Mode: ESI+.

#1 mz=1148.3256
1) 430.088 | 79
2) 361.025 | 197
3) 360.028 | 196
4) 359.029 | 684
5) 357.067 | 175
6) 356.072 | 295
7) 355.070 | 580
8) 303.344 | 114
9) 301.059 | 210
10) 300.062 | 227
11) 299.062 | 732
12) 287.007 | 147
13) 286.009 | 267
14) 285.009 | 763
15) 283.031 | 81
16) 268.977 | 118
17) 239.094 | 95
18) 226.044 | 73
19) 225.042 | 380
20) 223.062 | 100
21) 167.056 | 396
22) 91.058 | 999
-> Reads as siloxane background ion. Estimated probability 0.95. It comes off at 909 s.

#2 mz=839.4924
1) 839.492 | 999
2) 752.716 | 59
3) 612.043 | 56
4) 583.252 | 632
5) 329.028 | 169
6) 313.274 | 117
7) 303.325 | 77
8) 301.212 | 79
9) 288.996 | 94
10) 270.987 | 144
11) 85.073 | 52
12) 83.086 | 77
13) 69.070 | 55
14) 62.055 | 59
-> Low-mass fragments fit 83.086 C6H11+, 69.070 C5H9+. No formula scored well. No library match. It comes off at 909 s.

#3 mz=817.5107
1) 642.946 | 32
2) 591.496 | 999
3) 579.279 | 80
4) 550.005 | 36
5) 539.265 | 76
6) 538.254 | 43
7) 487.242 | 40
8) 371.257 | 70
9) 353.265 | 364
10) 313.274 | 60 = C19H37O3+
11) 303.329 | 90
12) 249.004 | 88
13) 230.994 | 221
14) 212.981 | 36
15) 110.130 | 37
-> Probably SQDG 32:0, C41H78O12S, as [M+Na]+. Another ion of the same compound would help confirm this. Estimated probability 0.77. It comes off at 910 s.

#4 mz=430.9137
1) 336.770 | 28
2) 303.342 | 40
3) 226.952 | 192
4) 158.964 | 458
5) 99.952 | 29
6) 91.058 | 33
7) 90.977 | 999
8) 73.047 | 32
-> Reads as salt cluster ion (C6H6O12Na7+). Estimated probability 0.84. It comes off at 912 s.

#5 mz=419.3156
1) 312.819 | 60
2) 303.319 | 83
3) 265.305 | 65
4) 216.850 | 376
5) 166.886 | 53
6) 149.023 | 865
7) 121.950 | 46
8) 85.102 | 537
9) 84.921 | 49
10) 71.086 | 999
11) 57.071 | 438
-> Ranked ion formulas (unconfirmed): C26H43O4+ (49% of fragment height). Top candidate: [M+H]+ of C26H42O4. Assuming C26H43O4+: peaks explained: 149.023 C8H5O3+, 85.102 C6H13+, 71.086 C5H11+, 57.071 C4H9+. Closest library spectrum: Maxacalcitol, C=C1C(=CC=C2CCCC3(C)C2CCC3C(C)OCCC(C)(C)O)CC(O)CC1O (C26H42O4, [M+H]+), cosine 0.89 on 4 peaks; too weak to name it. It comes off at 916 s.

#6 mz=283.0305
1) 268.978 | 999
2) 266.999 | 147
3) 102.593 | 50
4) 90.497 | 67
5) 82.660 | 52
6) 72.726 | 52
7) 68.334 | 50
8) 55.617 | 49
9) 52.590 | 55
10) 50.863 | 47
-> Reads as inorganic or metal-containing ion. Estimated probability 0.80. It comes off at 922 s.

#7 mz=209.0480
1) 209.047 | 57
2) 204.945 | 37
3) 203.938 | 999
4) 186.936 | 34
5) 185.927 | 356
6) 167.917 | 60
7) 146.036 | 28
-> Reads as inorganic or metal-containing ion. This scan alone may not settle the call. Estimated probability 0.78. It comes off at 927 s.

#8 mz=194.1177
1) 194.118 | 999 = precursor
2) 170.973 | 161
3) 149.060 | 65 = C9H9O2+ (C2H7N lost)
4) 141.970 | 199
5) 135.044 | 990 = C8H7O2+ (C3H9N lost)
6) 107.049 | 47 = C7H7O+ (C4H9NO lost)
7) 82.934 | 53
8) 79.066 | 35
9) 77.102 | 33
10) 58.961 | 59
11) 58.066 | 247 = C3H8N+
-> [M]+ of C11H16NO2; best candidate, uncertain: (4-carboxyphenyl)methyl-trimethylazanium, C[N+](C)(C)Cc1ccc(C(=O)O)cc1. Estimated probability 0.55. It comes off at 934 s.
Possible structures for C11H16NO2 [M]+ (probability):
  (4-carboxyphenyl)methyl-trimethylazanium, C[N+](C)(C)Cc1ccc(C(=O)O)cc1 0.55
  (3-carboxyphenyl)methyl-trimethylazanium, C[N+](C)(C)Cc1cccc(C(=O)O)c1 0.06
  something else 0.39

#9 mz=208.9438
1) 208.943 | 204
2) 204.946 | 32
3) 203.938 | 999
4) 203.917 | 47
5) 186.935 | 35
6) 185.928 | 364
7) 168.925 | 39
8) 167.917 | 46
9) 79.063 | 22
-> Reads as inorganic or metal-containing ion. Estimated probability 0.80. It comes off at 935 s.

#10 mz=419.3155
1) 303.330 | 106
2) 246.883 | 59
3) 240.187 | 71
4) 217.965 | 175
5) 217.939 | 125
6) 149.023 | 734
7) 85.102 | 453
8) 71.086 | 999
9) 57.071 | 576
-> Low-mass fragments fit 85.102 C6H13+, 71.086 C5H11+. No formula scored well. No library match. It comes off at 936 s.

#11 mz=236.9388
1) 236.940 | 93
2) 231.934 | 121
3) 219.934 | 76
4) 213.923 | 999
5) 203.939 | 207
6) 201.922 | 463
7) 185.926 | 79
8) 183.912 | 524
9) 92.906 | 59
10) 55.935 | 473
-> Reads as inorganic or metal-containing ion. Estimated probability 0.80. It comes off at 939 s.

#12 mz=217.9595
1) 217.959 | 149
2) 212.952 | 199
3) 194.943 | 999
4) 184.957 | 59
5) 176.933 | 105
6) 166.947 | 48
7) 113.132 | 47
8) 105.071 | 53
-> Reads as inorganic or metal-containing ion. Estimated probability 0.80. It comes off at 947 s.

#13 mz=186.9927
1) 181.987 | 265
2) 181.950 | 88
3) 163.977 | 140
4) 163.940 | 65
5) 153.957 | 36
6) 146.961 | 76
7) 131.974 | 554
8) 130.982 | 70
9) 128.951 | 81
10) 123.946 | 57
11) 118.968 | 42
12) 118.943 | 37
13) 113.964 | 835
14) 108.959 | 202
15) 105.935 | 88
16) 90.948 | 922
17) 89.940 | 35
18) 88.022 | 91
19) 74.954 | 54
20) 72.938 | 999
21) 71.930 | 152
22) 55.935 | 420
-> Reads as inorganic or metal-containing ion. Estimated probability 0.80. It comes off at 948 s.

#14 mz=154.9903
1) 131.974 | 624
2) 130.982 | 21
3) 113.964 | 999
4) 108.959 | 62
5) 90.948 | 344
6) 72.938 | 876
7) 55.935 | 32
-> Reads as inorganic or metal-containing ion. Estimated probability 0.80. It comes off at 950 s.

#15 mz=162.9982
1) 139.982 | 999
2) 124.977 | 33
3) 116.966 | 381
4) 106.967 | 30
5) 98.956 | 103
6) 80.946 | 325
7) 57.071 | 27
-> Reads as inorganic or metal-containing ion. Estimated probability 0.80. It comes off at 951 s.

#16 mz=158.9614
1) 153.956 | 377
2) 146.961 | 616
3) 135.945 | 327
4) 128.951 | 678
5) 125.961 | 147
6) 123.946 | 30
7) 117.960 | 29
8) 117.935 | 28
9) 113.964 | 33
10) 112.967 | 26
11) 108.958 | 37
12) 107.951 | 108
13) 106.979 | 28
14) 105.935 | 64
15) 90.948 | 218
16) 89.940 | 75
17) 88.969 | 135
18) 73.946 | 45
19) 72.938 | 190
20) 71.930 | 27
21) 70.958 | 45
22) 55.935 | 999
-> Reads as inorganic or metal-containing ion. Estimated probability 0.80. It comes off at 952 s.

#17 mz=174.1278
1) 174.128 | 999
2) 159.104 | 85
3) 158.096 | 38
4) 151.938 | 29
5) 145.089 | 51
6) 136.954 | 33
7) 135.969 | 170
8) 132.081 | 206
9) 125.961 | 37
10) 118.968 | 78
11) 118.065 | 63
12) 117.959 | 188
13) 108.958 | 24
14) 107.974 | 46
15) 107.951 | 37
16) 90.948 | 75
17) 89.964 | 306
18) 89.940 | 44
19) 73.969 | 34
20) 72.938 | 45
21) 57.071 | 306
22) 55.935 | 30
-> Likely formula C12H15N ([M+H]+, ion C12H16N+). It comes off at 953 s.

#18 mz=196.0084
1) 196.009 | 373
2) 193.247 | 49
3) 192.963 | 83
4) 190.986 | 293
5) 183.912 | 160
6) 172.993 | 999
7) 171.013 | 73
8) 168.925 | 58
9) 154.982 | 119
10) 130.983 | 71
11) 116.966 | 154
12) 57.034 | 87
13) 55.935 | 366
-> Reads as inorganic or metal-containing ion. Estimated probability 0.80. It comes off at 954 s.

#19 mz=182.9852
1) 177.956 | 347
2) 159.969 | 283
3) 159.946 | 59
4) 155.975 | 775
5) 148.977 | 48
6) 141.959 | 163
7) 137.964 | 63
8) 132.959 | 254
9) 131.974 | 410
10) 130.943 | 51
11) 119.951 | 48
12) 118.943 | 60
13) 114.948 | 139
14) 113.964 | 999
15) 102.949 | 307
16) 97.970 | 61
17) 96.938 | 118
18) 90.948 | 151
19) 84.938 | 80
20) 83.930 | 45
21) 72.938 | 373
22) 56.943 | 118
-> Reads as inorganic or metal-containing ion. Estimated probability 0.80. It comes off at 955 s.

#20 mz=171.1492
1) 171.149 | 890 = precursor
2) 165.988 | 90
3) 164.985 | 36
4) 148.977 | 149
5) 147.976 | 20
6) 141.971 | 30
7) 130.966 | 51
8) 125.961 | 21
9) 116.972 | 40
10) 107.951 | 23
11) 98.060 | 24
12) 89.940 | 45
13) 89.071 | 999 = C3H9N2O+ (C6H10 lost)
14) 83.086 | 235 = C6H11+ (C3H8N2O lost)
15) 82.934 | 20
16) 72.937 | 23
17) 72.045 | 892 = C3H6NO+ (C6H13N lost)
18) 55.055 | 89 = C4H7+
-> [M+H]+ of C9H18N2O; best candidate, uncertain: 3-Cyclohexyl-1,1-dimethylurea, CN(C)C(=O)NC1CCCCC1. Estimated probability 0.55. It comes off at 955 s.
Possible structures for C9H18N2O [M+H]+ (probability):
  3-Cyclohexyl-1,1-dimethylurea, CN(C)C(=O)NC1CCCCC1 0.55
  something else 0.45

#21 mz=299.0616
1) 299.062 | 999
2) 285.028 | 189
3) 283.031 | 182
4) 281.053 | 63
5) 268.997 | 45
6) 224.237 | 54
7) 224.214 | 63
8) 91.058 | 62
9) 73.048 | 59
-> Reads as metal adduct ion. Estimated probability 0.52. It comes off at 960 s.

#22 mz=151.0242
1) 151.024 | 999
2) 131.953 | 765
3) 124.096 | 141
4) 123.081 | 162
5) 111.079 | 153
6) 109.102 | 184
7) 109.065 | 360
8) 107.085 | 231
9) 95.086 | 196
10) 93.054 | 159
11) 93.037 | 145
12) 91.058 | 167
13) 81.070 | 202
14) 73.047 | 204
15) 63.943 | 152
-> No formula scored well. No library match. It comes off at 960 s.

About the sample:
Species: Oscillatoria acuminata PCC 6304
Mass spectrometer: Q Exactive HF
Sample metadata: material: culture supernatant; setting: shaking flask culture; extract: solid phase extraction
Dataset: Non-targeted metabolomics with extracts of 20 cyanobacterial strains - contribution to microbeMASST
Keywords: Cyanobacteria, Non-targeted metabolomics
